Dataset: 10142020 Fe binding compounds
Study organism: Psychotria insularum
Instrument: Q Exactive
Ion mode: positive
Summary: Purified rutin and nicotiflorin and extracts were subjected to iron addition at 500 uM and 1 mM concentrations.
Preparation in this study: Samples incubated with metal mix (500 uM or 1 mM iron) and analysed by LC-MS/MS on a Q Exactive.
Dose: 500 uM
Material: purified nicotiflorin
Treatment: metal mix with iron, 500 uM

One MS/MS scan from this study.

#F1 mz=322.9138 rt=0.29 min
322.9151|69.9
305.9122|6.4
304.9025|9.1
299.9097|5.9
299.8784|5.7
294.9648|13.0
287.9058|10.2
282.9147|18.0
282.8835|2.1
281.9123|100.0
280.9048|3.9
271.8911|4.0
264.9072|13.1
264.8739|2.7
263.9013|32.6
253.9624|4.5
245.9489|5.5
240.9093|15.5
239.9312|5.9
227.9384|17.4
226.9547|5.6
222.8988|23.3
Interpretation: Likely inorganic or metal-containing ion.
